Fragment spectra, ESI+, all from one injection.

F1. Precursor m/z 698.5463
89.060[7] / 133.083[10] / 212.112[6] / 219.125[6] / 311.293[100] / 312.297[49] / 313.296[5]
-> [M+NH4]+ of C36H72O11; probably CCCCCCCCCCCCCCCCCC(=O)OCCOCCOCCOCCOCCOCCOCCOCCOCCO or a near isomer. Likely class: Fatty Acyls. Elutes at 9.3 min.
Annotated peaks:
- m/z 311.293 C20H39O2+
- m/z 212.112 C7H18NO6+
- m/z 89.060 C4H9O2+
Chance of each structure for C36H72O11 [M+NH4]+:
- 0.73 CCCCCCCCCCCCCCCCCC(=O)OCCOCCOCCOCCOCCOCCOCCOCCOCCO
- 0.27 other

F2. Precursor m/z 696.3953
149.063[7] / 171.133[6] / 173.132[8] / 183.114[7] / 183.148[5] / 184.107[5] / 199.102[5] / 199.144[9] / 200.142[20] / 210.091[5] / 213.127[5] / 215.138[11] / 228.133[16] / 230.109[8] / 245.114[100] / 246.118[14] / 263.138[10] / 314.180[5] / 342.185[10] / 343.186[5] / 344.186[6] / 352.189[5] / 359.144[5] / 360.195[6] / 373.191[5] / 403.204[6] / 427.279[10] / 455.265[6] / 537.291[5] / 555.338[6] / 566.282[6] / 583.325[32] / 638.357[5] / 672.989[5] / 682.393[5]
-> No formula scored well. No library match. Elutes at 4.3 min.

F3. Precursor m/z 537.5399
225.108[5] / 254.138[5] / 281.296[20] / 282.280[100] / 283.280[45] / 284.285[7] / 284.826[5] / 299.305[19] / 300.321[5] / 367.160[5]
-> Tentatively N-[2-(hexadecanoylamino)ethyl]hexadecanamide, CCCCCCCCCCCCCCCC(=O)NCCNC(=O)CCCCCCCCCCCCCCC or a related isomer (C34H68N2O2, [M+H]+). Likely class: Fatty Acyls. Elutes at 9.7 min.
Annotated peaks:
- m/z 299.305 C18H39N2O+
- m/z 282.280 C18H36NO+
- m/z 281.296 C18H37N2+
Chance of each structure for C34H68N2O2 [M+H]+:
- 0.67 N-[2-(hexadecanoylamino)ethyl]hexadecanamide, CCCCCCCCCCCCCCCC(=O)NCCNC(=O)CCCCCCCCCCCCCCC
- 0.33 other

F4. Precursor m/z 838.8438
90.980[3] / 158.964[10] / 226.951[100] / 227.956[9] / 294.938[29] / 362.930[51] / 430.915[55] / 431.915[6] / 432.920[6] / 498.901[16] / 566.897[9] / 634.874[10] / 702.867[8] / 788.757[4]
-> Reads as salt cluster ion (C12H8O20F6Na11+). Elutes at 13.2 min.

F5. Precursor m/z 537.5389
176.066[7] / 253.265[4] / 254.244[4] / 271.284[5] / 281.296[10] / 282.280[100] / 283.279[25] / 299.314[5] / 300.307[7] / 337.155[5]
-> Tentatively N-[2-(hexadecanoylamino)ethyl]hexadecanamide, CCCCCCCCCCCCCCCC(=O)NCCNC(=O)CCCCCCCCCCCCCCC or a related isomer (C34H68N2O2, [M+H]+). Likely class: Fatty Acyls. Elutes at 9.7 min.
Annotated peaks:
- m/z 282.280 C18H36NO+
- m/z 281.296 C18H37N2+
Chance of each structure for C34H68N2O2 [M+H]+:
- 0.65 N-[2-(hexadecanoylamino)ethyl]hexadecanamide, CCCCCCCCCCCCCCCC(=O)NCCNC(=O)CCCCCCCCCCCCCCC
- 0.35 other

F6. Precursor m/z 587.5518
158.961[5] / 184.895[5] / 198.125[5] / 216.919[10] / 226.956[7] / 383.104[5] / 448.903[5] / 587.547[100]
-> Ion formula C36H72N2NaO2+; adduct and structure open. Another ion of the same compound would help confirm this. Elutes at 13.1 min.

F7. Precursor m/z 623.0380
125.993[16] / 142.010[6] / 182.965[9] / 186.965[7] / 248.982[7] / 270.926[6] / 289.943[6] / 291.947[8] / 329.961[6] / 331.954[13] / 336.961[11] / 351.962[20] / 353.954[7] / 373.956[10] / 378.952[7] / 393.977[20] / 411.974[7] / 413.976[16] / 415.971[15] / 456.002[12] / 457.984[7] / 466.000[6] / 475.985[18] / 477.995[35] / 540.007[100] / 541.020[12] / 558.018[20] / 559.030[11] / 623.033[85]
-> Reads as inorganic or metal-containing ion. A better scan would help confirm this. Elutes at 11.7 min.

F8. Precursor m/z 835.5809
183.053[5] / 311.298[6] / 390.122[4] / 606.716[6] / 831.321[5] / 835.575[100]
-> Tentative composition C42H84NaO14+. Another ion of the same compound would help confirm this. Elutes at 9.2 min.

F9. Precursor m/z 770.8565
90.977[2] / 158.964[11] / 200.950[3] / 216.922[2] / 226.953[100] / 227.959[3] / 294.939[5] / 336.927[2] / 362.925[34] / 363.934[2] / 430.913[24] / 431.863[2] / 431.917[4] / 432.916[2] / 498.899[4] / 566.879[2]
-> Reads as salt cluster ion (C11H7O18F6Na10+). A better scan would help confirm this. Elutes at 13.2 min.

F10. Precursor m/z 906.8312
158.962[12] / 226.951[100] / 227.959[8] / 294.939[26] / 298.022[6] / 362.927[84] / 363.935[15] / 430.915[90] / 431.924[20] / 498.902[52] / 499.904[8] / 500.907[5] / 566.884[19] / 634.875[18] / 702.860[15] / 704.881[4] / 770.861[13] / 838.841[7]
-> Reads as salt cluster ion (C13H13O26Na14+). Elutes at 13.2 min.

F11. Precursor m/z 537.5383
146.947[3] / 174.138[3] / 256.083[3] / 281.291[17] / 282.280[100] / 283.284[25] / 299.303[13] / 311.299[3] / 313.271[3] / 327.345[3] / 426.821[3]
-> Tentatively N-[2-(hexadecanoylamino)ethyl]hexadecanamide, CCCCCCCCCCCCCCCC(=O)NCCNC(=O)CCCCCCCCCCCCCCC or a related isomer (C34H68N2O2, [M+H]+). Likely class: Fatty Acyls. A better scan would help confirm this. Elutes at 10.3 min.
Annotated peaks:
- m/z 299.303 C18H39N2O+
- m/z 282.280 C18H36NO+
Chance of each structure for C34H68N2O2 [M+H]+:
- 0.59 N-[2-(hexadecanoylamino)ethyl]hexadecanamide, CCCCCCCCCCCCCCCC(=O)NCCNC(=O)CCCCCCCCCCCCCCC
- 0.41 other

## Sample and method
Acquired on: maXis
Time: 6 h
Treatment: Glycocholic acid
Setting: bioreactor
Study: Bile Acid Bioreactor Samples
Repository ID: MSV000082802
